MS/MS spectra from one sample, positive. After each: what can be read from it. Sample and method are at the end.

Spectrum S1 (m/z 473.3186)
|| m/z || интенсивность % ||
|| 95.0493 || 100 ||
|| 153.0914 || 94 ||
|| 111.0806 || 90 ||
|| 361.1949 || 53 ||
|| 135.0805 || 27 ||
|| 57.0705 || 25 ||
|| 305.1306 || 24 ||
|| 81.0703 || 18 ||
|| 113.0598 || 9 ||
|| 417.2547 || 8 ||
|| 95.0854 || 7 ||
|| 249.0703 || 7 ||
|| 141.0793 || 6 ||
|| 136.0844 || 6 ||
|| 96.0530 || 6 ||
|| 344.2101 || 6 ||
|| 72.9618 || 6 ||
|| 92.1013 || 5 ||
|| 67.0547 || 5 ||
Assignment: Best ion formula, uncertain: C29H46O3P+. This scan alone may not settle the call. Retention time: 5.6 min.

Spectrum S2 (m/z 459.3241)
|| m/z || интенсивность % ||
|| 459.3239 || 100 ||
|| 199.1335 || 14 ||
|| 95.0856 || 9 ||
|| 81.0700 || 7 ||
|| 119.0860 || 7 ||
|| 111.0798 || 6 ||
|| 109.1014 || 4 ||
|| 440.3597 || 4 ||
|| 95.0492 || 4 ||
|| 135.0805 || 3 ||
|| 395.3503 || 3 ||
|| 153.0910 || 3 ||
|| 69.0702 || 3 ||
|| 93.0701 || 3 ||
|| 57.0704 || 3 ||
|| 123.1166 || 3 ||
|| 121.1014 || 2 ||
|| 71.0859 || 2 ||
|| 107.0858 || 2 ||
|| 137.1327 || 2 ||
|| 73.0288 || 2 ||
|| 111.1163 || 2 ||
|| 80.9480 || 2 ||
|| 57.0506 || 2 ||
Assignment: By mass alone: 137.1327 C10H17+, 123.1166 C9H15+, 119.0860 C9H11+, 111.1163 C8H15+, 109.1014 C8H13+, 107.0858 C8H11+, 95.0856 C7H11+, 93.0701 C7H9+, 81.0700 C6H9+, 73.0288 C3H5O2+, 71.0859 C5H11+, 69.0702 C5H9+, 57.0704 C4H9+. Tentative formulas, best first: C25H48O5P+ (95% of fragment height). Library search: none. Retention time: 5.5 min.

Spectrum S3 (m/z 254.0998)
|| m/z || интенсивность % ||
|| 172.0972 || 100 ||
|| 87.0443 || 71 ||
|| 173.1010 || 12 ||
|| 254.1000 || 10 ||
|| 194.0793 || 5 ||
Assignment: Tentatively 2-[acetyl(2-acetyloxyethyl)amino]ethyl acetate, CC(=O)OCCN(CCOC(C)=O)C(C)=O (C10H17NO5, [M+Na]+). Class: Carboxylic acids and derivatives. Retention time: 5.9 min.
Peak assignments: 87.0443 C4H7O2+ (loss of C6H10NNaO3) | 172.0972 C8H14NO3+ (loss of C2H3NaO2) | 194.0793 C8H13NNaO3+ (loss of C2H4O2) | 254.1000 precursor
Ranked candidates for C10H17NO5 [M+Na]+: 2-[acetyl(2-acetyloxyethyl)amino]ethyl acetate, CC(=O)OCCN(CCOC(C)=O)C(C)=O 0.65 | something else 0.35

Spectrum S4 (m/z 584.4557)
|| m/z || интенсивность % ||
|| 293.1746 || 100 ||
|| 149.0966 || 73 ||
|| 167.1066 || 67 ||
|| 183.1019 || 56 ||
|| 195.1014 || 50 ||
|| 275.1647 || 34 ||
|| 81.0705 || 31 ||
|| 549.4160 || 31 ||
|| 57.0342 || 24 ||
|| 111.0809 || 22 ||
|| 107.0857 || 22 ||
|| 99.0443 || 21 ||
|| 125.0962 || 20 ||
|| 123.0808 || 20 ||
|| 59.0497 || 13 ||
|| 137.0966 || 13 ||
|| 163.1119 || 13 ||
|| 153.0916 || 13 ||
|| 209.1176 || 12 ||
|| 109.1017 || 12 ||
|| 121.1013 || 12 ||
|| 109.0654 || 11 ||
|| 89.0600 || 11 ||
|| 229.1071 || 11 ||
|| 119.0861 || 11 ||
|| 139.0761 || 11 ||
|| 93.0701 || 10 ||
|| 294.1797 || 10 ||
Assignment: Best ion formula, uncertain: C33H62NO7+. Retention time: 5.6 min.
Peak assignments: 57.0342 C3H5O+ | 59.0497 C3H7O+ | 81.0705 C6H9+ | 93.0701 C7H9+ | 99.0443 C5H7O2+ | 107.0857 C8H11+ | 109.0654 C7H9O+ | 109.1017 C8H13+ | 111.0809 C7H11O+ | 119.0861 C9H11+ | 137.0966 C9H13O+ | 139.0761 C8H11O2+ | 149.0966 C10H13O+ | 153.0916 C9H13O2+ | 163.1119 C11H15O+ | 167.1066 C10H15O2+ | 183.1019 C10H15O3+ | 195.1014 C11H15O3+ | 209.1176 C12H17O3+ | 229.1071 C11H17O5+ | 275.1647 C17H23O3+ | 293.1746 C17H25O4+ | 549.4160 C33H57O6+ (loss of H2O + NH3)

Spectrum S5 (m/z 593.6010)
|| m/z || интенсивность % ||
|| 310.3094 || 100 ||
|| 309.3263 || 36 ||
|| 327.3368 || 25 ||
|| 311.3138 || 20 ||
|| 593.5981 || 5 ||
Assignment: [M+H]+ of C38H76N2O2; probably CCCCCCCCCCCCCCCCCC(=O)NCCNC(=O)CCCCCCCCCCCCCCCCC or a near isomer. Class: Fatty Acyls. Retention time: 5.7 min.
Peak assignments: 309.3263 C20H41N2+ | 310.3094 C20H40NO+ | 327.3368 C20H43N2O+ | 593.5981 precursor
Ranked candidates for C38H76N2O2 [M+H]+: CCCCCCCCCCCCCCCCCC(=O)NCCNC(=O)CCCCCCCCCCCCCCCCC 0.75 | something else 0.25

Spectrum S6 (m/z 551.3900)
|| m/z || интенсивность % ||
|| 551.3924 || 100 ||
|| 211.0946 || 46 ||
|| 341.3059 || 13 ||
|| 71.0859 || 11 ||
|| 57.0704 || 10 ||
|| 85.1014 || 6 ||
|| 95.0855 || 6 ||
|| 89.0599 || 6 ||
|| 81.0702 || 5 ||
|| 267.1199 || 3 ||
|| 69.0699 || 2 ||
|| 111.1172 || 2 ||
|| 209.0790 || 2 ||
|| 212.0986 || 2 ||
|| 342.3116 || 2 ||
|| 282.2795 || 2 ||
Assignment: Best ion formula, uncertain: C30H56NaO7+. Retention time: 5.5 min.
Peak assignments: 57.0704 C4H9+ | 69.0699 C5H9+ | 71.0859 C5H11+ | 81.0702 C6H9+ | 85.1014 C6H13+ | 95.0855 C7H11+ | 111.1172 C8H15+ | 209.0790 C9H14NaO4+ | 211.0946 C9H16NaO4+ | 267.1199 C12H20NaO5+ | 341.3059 C21H41O3+ | 551.3924 precursor

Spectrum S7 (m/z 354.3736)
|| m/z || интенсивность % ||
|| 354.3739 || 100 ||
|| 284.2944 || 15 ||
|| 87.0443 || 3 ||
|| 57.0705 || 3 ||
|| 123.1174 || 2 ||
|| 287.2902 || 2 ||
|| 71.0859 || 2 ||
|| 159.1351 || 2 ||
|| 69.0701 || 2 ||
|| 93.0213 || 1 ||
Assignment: [M+H]+ of C23H47NO; a weak lead is N-(3-methylbutyl)octadecanamide, CCCCCCCCCCCCCCCCCC(=O)NCCC(C)C or something close to it. Retention time: 5.8 min.
Peak assignments: 57.0705 C4H9+ | 69.0701 C5H9+ | 71.0859 C5H11+ | 123.1174 C9H15+ | 284.2944 C18H38NO+ (loss of C5H10) | 354.3739 precursor
Ranked candidates for C23H47NO [M+H]+: N-(3-methylbutyl)octadecanamide, CCCCCCCCCCCCCCCCCC(=O)NCCC(C)C 0.25 | amylamine-C18:0, CCCCCCCCCCCCCCCCCC(=O)NCCCCC 0.04 | CCCCCCCCCCCCCCCCCC(=O)NCC(C)CC (in silico) 0.03 | something else 0.68

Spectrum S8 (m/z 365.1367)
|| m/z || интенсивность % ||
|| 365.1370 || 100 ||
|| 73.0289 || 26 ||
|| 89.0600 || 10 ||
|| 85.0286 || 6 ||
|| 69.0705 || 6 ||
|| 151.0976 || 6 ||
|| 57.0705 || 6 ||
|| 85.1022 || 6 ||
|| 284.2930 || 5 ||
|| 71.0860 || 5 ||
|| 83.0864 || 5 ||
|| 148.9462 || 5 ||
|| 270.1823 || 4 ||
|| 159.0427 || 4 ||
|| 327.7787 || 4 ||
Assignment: Tentatively Di(propylene glycol) dibenzoate, CC(COCC(C)OC(=O)c1ccccc1)OC(=O)c1ccccc1 (C20H22O5, [M+Na]+). This ion alone may not settle the call. Retention time: 5.8 min.
Peak assignments: 57.0705 C4H9+ | 69.0705 C5H9+ | 71.0860 C5H11+ | 73.0289 C3H5O2+ | 83.0864 C6H11+ | 85.0286 C4H5O2+ | 85.1022 C6H13+ | 151.0976 C6H15O4+ | 159.0427 C8H8NaO2+ | 365.1370 precursor

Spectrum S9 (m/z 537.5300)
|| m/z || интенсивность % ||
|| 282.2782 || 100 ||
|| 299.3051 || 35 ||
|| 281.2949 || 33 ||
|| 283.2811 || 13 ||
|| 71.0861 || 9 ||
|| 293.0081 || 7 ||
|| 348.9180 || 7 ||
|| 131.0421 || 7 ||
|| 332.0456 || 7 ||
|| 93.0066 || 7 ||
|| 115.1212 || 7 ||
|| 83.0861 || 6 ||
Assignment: By mass alone: 83.0861 C6H11+, 71.0861 C5H11+. No confident formula. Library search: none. Retention time: 5.9 min.

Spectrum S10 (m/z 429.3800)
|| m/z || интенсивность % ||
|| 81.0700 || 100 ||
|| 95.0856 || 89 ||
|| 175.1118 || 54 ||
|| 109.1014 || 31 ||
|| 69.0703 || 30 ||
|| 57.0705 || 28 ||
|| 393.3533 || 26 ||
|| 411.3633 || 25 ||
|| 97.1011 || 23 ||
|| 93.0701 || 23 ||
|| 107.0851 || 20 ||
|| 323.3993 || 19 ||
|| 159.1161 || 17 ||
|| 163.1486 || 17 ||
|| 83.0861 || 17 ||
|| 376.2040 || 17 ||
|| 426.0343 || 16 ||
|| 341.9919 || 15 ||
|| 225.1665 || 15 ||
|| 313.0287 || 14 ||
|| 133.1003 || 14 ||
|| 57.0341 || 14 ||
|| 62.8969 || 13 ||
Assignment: By mass alone: 163.1486 C12H19+, 109.1014 C8H13+, 107.0851 C8H11+, 97.1011 C7H13+, 95.0856 C7H11+, 93.0701 C7H9+, 83.0861 C6H11+, 81.0700 C6H9+, 69.0703 C5H9+, 57.0705 C4H9+, 57.0341 C3H5O+. Tentative formulas, best first: C23H49N4O3+ (67% of fragment height). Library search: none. Retention time: 5.8 min.

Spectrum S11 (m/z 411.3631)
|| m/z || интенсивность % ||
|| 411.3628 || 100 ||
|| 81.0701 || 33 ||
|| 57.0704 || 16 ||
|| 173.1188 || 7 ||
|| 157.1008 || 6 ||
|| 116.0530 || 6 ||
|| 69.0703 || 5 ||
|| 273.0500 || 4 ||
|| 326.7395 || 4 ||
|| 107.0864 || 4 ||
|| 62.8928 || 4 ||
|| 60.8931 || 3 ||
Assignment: Best ion formula, uncertain: C29H47O+. Retention time: 6.1 min.
Peak assignments: 57.0704 C4H9+ | 69.0703 C5H9+ | 81.0701 C6H9+ | 107.0864 C8H11+ | 157.1008 C12H13+ | 411.3628 precursor
Ranked candidates for C29H46O [M+H]+: Stigmasta-3,5-dien-7-one, CCC(CCC(C)C1CCC2C3C(=O)C=C4C=CCCC4(C)C3CCC12C)C(C)C 0.14 | something else 0.86

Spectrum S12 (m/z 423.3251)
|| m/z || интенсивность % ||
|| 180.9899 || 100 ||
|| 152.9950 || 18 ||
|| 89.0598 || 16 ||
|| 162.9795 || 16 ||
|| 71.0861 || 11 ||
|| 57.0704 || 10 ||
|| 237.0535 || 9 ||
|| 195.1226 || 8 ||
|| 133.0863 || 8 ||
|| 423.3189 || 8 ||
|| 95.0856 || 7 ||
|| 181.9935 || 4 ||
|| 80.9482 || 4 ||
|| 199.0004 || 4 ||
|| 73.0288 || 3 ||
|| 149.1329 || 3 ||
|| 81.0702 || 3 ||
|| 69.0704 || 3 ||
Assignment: Best ion formula, uncertain: C29H43O2+. This ion alone may not settle the call. Much of the strong signal is not assigned to this ion. Retention time: 5.5 min.

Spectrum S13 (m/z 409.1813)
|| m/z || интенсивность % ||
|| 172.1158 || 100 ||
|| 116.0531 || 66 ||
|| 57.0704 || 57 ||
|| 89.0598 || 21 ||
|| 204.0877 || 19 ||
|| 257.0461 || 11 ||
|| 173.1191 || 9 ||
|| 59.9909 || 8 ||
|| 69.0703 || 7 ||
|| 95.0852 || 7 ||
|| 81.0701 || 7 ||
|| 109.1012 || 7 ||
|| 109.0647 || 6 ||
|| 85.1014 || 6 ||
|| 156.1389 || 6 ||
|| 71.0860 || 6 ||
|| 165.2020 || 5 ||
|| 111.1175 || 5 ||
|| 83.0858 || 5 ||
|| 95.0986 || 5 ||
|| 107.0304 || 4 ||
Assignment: By mass alone: 156.1389 C9H18NO+, 111.1175 C8H15+, 109.1012 C8H13+, 95.0852 C7H11+, 89.0598 C4H9O2+, 85.1014 C6H13+, 81.0701 C6H9+, 71.0860 C5H11+, 69.0703 C5H9+, 57.0704 C4H9+. Possible markers: 89.0598 (polyethylene glycol unit). No confident formula. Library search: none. Retention time: 5.8 min.

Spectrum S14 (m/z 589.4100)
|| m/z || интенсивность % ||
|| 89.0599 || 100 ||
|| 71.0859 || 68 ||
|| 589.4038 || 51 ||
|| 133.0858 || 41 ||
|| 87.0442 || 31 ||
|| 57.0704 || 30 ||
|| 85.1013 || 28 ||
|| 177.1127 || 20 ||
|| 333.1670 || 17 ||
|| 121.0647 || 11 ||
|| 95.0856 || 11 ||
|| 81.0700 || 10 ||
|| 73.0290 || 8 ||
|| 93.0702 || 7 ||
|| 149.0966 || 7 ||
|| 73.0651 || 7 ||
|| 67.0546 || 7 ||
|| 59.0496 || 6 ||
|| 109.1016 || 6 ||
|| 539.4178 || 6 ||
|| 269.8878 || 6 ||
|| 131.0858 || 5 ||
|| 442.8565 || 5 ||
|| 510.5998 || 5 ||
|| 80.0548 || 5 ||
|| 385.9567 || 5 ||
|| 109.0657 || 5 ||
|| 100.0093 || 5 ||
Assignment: Tentative formulas, best first: C35H57O7+ (89% of fragment height). Top candidate: [M+H]+ of C35H56O7. Under C35H57O7+: fragments: 149.0966 C10H13O+, 131.0858 C10H11+, 121.0647 C8H9O+, 109.1016 C8H13+, 109.0657 C7H9O+, 95.0856 C7H11+, 93.0702 C7H9+, 87.0442 C4H7O2+, 85.1013 C6H13+, 81.0700 C6H9+, 73.0651 C4H9O+, 73.0290 C3H5O2+, 71.0859 C5H11+, 67.0546 C5H7+, 59.0496 C3H7O+, 57.0704 C4H9+. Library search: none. Retention time: 5.5 min.

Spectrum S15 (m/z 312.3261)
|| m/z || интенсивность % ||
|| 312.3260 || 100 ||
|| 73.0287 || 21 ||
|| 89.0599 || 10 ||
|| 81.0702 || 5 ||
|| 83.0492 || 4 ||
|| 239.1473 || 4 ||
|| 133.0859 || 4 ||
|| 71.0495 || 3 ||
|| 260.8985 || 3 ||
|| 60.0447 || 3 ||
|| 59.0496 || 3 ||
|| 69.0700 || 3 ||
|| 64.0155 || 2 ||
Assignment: Ion formula C20H42NO+; adduct and structure open. This scan alone may not settle the call. Retention time: 5.7 min.

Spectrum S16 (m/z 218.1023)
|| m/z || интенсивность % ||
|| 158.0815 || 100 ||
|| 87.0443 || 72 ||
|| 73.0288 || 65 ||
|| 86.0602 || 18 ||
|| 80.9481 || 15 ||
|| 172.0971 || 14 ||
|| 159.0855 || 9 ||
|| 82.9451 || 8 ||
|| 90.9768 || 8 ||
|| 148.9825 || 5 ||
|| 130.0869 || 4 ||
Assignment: Likely formula C9H15NO5 ([M+H]+, ion C9H16NO5+). Retention time: 5.6 min.
Peak assignments: 73.0288 C3H5O2+ (loss of C6H11NO3) | 86.0602 C4H8NO+ (loss of C5H8O4) | 87.0443 C4H7O2+ (loss of C5H9NO3) | 158.0815 C7H12NO3+ (loss of C2H4O2) | 172.0971 C8H14NO3+ (loss of CH2O2)
Ranked candidates for C9H15NO5 [M+H]+: 2-[2-acetyloxyethyl(formyl)amino]ethyl acetate, CC(=O)OCCN(C=O)CCOC(C)=O 0.11 | something else 0.89

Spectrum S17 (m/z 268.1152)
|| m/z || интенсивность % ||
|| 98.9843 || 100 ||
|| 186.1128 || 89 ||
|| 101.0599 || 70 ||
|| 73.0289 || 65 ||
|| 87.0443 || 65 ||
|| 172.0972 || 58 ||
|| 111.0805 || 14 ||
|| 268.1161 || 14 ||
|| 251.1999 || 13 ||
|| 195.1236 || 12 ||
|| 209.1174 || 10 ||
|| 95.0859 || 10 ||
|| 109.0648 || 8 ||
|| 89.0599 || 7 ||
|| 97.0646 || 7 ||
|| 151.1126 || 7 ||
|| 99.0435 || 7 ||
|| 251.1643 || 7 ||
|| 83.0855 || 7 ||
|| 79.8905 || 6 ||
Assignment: Likely formula C11H19NO5 ([M+Na]+, ion C11H19NNaO5+). Class: Carboxylic acids and derivatives. This ion alone may not settle the call. Retention time: 5.9 min.
Peak assignments: 73.0289 C3H5O2+ (loss of C8H14NNaO3) | 83.0855 C6H11+ (loss of C5H8NNaO5) | 87.0443 C4H7O2+ (loss of C7H12NNaO3) | 89.0599 C4H9O2+ (loss of C7H10NNaO3) | 95.0859 C7H11+ (loss of C4H8NNaO5) | 97.0646 C6H9O+ (loss of C5H10NNaO4) | 99.0435 C5H7O2+ (loss of C6H12NNaO3) | 101.0599 C5H9O2+ (loss of C6H10NNaO3) | 109.0648 C7H9O+ (loss of C4H10NNaO4) | 111.0805 C7H11O+ (loss of C4H8NNaO4) | 151.1126 C10H15O+ (loss of CH4NNaO4) | 172.0972 C8H14NO3+ (loss of C3H5NaO2) | 186.1128 C9H16NO3+ (loss of C2H3NaO2) | 268.1161 precursor

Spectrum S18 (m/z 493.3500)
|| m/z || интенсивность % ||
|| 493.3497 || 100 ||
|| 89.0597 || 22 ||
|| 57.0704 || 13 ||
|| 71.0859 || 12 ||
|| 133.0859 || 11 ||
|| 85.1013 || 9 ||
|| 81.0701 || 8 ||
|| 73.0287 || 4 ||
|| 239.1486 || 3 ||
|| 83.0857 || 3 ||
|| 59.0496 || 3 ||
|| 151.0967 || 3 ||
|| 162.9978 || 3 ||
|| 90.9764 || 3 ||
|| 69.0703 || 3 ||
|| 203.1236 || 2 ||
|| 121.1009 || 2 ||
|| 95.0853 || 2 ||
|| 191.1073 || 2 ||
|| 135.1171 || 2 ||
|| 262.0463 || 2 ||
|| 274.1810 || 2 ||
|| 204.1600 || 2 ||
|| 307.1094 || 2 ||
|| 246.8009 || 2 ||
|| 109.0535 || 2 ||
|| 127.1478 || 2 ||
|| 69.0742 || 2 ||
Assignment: Best ion formula, uncertain: C27H50NaO6+. Retention time: 5.5 min.
Peak assignments: 57.0704 C4H9+ | 59.0496 C3H7O+ | 69.0703 C5H9+ | 71.0859 C5H11+ | 73.0287 C3H5O2+ | 81.0701 C6H9+ | 83.0857 C6H11+ | 85.1013 C6H13+ | 95.0853 C7H11+ | 127.1478 C9H19+ | 135.1171 C10H15+ | 151.0967 C6H15O4+ | 191.1073 C12H15O2+ | 239.1486 C10H23O6+ | 493.3497 precursor

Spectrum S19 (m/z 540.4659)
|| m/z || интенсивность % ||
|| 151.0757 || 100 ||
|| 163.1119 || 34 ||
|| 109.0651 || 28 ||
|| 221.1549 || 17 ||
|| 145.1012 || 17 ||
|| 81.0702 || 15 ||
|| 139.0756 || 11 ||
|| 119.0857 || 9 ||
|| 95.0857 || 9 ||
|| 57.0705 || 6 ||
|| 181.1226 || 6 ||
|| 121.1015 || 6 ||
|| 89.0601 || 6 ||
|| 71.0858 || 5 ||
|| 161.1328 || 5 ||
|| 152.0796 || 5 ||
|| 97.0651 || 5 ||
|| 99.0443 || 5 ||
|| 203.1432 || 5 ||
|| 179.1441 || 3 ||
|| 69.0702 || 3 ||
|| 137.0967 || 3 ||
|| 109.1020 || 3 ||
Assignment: By mass alone: 145.1012 C11H13+, 119.0857 C9H11+, 95.0857 C7H11+, 89.0601 C4H9O2+, 81.0702 C6H9+, 71.0858 C5H11+, 57.0705 C4H9+. Tentative formulas, best first: C32H62NO5+ (97% of fragment height). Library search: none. Retention time: 5.9 min.

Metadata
Source: Homo sapiens
Instrument: Q Exactive
Study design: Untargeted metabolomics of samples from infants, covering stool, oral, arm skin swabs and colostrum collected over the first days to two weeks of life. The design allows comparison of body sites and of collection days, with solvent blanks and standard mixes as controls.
Extract: ethanol-water (9:1)
Material: arm skin swab
Time: day 1
Method: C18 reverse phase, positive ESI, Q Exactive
